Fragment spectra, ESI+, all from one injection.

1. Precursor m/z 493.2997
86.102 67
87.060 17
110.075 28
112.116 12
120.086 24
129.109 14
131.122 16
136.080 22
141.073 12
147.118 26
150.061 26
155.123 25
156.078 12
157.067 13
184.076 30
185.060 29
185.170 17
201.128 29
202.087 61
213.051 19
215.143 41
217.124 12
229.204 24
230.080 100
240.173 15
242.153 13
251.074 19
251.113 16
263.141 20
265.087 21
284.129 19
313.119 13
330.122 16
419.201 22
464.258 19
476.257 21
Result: No confident formula. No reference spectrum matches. It comes off at 3.0 min.

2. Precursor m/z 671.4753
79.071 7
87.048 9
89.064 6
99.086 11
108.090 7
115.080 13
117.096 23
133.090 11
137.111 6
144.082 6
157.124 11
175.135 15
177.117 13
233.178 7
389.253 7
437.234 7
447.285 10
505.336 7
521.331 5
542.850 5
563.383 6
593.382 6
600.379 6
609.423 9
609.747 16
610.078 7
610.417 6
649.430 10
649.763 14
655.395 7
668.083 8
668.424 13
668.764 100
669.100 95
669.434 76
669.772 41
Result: Tentative composition C35H68NaO10+. The call may need more than this one scan. Some main peaks are unassigned, so the spectrum may be mixed. It comes off at 9.1 min.

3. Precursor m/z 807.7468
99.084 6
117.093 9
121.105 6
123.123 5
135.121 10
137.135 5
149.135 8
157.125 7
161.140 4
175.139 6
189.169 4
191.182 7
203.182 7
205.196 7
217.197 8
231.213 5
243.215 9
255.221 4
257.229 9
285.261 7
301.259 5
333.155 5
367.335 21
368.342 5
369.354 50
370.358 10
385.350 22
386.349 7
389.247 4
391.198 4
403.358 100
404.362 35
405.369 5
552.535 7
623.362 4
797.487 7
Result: No confident formula. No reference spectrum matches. It comes off at 8.6 min.

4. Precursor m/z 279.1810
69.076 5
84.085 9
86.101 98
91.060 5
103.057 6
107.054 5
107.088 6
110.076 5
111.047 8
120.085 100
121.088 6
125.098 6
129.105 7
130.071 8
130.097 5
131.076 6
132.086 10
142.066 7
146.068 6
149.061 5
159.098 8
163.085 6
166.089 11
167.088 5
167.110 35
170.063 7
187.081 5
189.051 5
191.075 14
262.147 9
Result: No confident formula. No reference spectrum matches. It comes off at 3.2 min.

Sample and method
Organism or sample type: Mus musculus
Acquired on: impact
Study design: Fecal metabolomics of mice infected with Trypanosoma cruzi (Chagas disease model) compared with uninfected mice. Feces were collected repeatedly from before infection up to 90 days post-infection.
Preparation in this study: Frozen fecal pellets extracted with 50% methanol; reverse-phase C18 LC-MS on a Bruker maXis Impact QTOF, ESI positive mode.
This injection: health: healthy; time: day 35 post-infection; infection phase: post; latitude and longitude as deposited: 32.84 N, 117.26 W; material: feces; method: LC-MS C18 positive ESI, maXis Impact; extract: 50% methanol; treatment: uninfected control
